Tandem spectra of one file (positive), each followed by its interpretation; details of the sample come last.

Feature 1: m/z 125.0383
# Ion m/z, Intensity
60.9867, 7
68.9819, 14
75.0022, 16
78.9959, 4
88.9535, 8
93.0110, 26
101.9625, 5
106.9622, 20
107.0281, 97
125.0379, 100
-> Reads as aluminium adduct ion (AlC2H10O4+). Retention time: 19.7 min.

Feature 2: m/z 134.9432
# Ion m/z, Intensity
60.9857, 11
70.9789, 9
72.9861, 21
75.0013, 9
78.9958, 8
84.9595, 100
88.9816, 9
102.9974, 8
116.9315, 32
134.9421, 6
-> Likely inorganic or metal-containing ion. Retention time: 19.7 min.

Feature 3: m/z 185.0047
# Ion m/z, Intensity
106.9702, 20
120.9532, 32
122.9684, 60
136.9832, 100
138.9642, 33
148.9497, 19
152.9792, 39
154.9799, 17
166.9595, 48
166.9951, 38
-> Likely inorganic or metal-containing ion. Retention time: 19.7 min.

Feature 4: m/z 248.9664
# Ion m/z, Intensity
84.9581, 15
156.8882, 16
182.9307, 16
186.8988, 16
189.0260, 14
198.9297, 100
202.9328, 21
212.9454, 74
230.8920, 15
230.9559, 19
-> Likely inorganic or metal-containing ion. Retention time: 19.8 min.

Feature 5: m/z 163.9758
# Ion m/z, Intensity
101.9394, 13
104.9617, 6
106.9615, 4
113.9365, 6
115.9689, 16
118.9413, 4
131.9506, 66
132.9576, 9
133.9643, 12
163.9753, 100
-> Likely inorganic or metal-containing ion. Retention time: 19.8 min.

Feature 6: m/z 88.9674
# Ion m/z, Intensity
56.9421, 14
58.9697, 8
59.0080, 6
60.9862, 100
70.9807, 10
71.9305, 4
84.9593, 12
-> Likely inorganic or metal-containing ion. Retention time: 19.8 min.

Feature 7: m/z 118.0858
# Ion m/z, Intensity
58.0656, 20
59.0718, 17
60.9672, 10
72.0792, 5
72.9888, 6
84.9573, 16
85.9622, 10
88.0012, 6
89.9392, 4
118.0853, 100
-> Composition C5H12NO2+; not identified further. Retention time: 19.8 min.

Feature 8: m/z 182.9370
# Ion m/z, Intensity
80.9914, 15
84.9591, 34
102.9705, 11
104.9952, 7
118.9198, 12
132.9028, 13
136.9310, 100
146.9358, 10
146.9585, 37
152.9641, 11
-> Likely inorganic or metal-containing ion. Retention time: 19.8 min.

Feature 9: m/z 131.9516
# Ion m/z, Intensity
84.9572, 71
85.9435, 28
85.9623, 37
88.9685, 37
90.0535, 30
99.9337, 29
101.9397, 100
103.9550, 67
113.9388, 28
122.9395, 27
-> Likely inorganic or metal-containing ion. Retention time: 19.8 min.

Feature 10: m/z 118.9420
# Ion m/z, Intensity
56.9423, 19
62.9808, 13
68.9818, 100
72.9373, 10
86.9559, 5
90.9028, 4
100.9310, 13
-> Likely inorganic or metal-containing ion. Retention time: 19.8 min.

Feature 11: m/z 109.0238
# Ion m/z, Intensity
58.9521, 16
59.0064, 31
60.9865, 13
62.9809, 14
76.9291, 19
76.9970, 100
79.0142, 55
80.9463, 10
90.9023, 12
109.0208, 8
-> Mass differences fit CH2O to 79.0142, CH4O to 76.9970, C2H6O to 62.9809. Retention time: 19.9 min.

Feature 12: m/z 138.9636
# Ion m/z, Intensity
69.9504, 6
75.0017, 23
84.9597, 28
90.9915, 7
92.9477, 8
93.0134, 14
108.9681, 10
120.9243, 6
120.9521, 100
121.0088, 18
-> Likely inorganic or metal-containing ion. Retention time: 19.9 min.

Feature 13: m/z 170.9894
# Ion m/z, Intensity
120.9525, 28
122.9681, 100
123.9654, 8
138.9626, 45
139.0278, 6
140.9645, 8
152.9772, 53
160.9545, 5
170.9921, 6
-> Likely inorganic or metal-containing ion. Retention time: 19.9 min.

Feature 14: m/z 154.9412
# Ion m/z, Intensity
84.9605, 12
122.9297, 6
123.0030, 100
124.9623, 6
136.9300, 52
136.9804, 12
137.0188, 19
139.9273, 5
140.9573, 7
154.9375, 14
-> Likely inorganic or metal-containing ion. This scan alone may not settle the call. Retention time: 19.9 min.

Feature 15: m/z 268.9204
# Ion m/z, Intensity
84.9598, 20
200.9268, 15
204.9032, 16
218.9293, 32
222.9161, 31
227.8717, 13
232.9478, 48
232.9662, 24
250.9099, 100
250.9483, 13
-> Likely inorganic or metal-containing ion. Retention time: 19.9 min.

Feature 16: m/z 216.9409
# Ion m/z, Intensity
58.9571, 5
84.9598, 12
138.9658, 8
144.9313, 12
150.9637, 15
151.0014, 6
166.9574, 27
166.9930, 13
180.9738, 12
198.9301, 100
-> Likely inorganic or metal-containing ion. Retention time: 19.9 min.

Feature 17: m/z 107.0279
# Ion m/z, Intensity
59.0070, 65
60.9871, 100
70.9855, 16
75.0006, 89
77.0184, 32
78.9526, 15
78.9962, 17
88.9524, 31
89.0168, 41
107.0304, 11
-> Mass differences fit H2O to 89.0168, CH2O to 77.0184, CH4O to 75.0006, C2H6O to 60.9871. Retention time: 20.0 min.

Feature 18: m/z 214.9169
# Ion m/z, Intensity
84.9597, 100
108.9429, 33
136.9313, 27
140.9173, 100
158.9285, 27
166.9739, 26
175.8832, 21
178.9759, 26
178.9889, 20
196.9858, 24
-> Likely inorganic or metal-containing ion. Retention time: 20.1 min.

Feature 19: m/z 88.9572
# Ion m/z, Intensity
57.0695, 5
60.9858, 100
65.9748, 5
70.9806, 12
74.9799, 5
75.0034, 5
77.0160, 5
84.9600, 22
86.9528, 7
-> Likely inorganic or metal-containing ion. Retention time: 20.1 min.

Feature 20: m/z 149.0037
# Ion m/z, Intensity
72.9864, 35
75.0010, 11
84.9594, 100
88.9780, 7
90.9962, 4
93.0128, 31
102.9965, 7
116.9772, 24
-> Likely inorganic or metal-containing ion. Retention time: 20.1 min.

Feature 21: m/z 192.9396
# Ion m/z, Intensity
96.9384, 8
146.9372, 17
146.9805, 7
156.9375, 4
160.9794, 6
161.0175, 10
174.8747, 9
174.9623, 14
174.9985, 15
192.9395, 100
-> Likely inorganic or metal-containing ion. Retention time: 20.1 min.

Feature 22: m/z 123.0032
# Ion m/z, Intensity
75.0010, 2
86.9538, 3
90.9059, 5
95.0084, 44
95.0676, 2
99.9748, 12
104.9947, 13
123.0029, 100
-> Likely inorganic or metal-containing ion. This scan alone may not settle the call. Retention time: 20.1 min.

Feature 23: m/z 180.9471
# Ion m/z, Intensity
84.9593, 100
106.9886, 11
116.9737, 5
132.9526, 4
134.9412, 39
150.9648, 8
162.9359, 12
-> Likely inorganic or metal-containing ion. Retention time: 20.1 min.

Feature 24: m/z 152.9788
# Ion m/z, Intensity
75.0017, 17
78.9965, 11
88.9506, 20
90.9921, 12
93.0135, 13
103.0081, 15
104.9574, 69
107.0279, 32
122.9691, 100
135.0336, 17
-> Likely inorganic or metal-containing ion. Retention time: 20.2 min.

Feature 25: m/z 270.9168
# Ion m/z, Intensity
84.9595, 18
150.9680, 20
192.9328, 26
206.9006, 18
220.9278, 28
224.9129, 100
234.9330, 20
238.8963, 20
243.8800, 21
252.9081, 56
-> Likely inorganic or metal-containing ion. Retention time: 20.2 min.

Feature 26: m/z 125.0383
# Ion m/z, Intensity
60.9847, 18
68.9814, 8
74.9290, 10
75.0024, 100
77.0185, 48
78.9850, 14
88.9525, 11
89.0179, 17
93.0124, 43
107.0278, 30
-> Reads as aluminium adduct ion (AlC2H10O4+). Retention time: 20.2 min.

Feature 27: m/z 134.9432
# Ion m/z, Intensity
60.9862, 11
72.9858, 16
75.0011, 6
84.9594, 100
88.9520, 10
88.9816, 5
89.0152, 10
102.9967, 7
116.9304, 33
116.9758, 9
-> Likely inorganic or metal-containing ion. Retention time: 20.2 min.

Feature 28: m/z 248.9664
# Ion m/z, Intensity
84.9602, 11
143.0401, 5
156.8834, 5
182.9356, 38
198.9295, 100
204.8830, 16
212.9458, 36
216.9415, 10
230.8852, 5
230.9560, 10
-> Likely inorganic or metal-containing ion. Retention time: 20.3 min.

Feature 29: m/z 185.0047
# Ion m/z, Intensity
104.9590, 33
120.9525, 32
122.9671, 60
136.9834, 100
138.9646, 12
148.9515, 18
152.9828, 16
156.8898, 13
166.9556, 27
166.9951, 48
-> Likely inorganic or metal-containing ion. Retention time: 20.3 min.

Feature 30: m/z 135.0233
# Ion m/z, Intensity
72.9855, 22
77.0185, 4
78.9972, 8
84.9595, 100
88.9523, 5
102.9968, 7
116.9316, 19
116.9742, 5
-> Likely inorganic or metal-containing ion. Retention time: 20.4 min.

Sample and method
Sample origin: Mus musculus
MS platform: 6545 Q-TOF LC/MS
Treatment: IL-4 engineered extracellular vesicles
Latitude and longitude as deposited: 40.00 N, 83.02 W
Health: ARDS (acute respiratory distress syndrome)
Material: bronchoalveolar lavage fluid
Extract: chloroform-methanol-water (1:3:1)
Title: Untargeted metabolomics of mice BALF (treatment of ARDS with EVs)
Tags: BALF, Mouse, ARDS, Lung inflammation, Extracellular vesicles
